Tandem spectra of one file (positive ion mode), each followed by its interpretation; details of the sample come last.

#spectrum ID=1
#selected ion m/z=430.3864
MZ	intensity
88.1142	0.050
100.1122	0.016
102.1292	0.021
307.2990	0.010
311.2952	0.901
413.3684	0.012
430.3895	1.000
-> Best ion formula, uncertain: C25H52NO4+. A better scan would help confirm this. Estimated probability 0.68. tR 172 s.
Peak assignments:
  311.2952 C20H39O2+
  430.3895 C25H52NO4+ precursor

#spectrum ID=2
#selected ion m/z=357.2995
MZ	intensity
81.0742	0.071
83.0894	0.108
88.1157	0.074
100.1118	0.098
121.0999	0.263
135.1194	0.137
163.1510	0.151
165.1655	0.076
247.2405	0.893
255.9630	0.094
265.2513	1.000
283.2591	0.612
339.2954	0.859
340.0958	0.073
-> Low-mass fragments fit 100.1118 C6H14N+. Formula: undetermined. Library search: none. tR 171 s.

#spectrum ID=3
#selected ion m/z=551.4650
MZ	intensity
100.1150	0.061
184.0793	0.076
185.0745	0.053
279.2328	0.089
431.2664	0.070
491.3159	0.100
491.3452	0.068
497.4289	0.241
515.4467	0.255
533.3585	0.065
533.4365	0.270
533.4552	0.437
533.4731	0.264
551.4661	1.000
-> Best ion formula, uncertain: C34H63O5+. tR 173 s.

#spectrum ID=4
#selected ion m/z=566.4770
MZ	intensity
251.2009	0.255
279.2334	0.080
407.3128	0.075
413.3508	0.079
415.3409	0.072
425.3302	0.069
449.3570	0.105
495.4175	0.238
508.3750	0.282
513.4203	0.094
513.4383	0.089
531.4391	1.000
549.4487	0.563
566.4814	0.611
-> Best ion formula, uncertain: C34H64NO5+. Estimated probability 0.80. tR 170 s.
Peak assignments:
  251.2009 C16H27O2+
  279.2334 C18H31O2+
  415.3409 C24H47O5+
  495.4175 C34H55O2+ (H9NO3 lost)
  531.4391 C34H59O4+ (H2O + NH3 lost)
  566.4814 C34H64NO5+ precursor

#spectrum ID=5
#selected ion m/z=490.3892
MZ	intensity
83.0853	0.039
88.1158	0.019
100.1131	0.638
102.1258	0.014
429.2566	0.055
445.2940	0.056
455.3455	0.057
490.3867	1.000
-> Best ion formula, uncertain: C30H52NO4+. Estimated probability 0.51. tR 172 s.
Peak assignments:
  83.0853 C6H11+
  100.1131 C6H14N+
  490.3867 C30H52NO4+ precursor

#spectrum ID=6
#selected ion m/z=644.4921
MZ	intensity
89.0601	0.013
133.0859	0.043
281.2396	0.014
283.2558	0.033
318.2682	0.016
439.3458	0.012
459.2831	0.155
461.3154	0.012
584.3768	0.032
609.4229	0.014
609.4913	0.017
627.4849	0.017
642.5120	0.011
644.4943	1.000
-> C32H70NO11+; most likely C32H66O11 as [M+NH4]+. No structure assigned. Estimated probability 0.73. tR 166 s.
Peak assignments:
  89.0601 C4H9O2+
  133.0859 C6H13O3+
  459.2831 C20H43O11+
  644.4943 C32H70NO11+ precursor
Chance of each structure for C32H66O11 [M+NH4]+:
  CCCCCCCCCCCCOCCOCCOCCOCCOCCOCCOCCOCCOCCOCCO (0.28)
  CC(C)CC(C)CC(CC(C)C)OCCOCCOCCOCCOCCOCCOCCOCCOCCOCCO (0.04)
  something else (0.68)

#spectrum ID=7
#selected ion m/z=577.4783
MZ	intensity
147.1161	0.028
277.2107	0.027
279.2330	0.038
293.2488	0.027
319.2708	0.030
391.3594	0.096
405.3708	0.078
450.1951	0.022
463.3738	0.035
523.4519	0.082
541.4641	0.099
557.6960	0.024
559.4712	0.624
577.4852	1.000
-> Best ion formula, uncertain: C36H65O5+. Estimated probability 0.56. tR 170 s.
Peak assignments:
  147.1161 C11H15+
  279.2330 C18H31O2+
  293.2488 C19H33O2+
  391.3594 C26H47O2+
  523.4519 C36H59O2+ (3 H2O lost)
  541.4641 C36H61O3+ (2 H2O lost)
  559.4712 C36H63O4+ (H2O lost)
  577.4852 C36H65O5+ precursor

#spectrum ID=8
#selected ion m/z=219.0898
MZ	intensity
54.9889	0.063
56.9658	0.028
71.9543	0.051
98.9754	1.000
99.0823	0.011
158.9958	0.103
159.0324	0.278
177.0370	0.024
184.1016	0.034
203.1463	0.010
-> Reads as metal adduct ion. Estimated probability 0.71. tR 174 s.

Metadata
Run type: pooled QC
Data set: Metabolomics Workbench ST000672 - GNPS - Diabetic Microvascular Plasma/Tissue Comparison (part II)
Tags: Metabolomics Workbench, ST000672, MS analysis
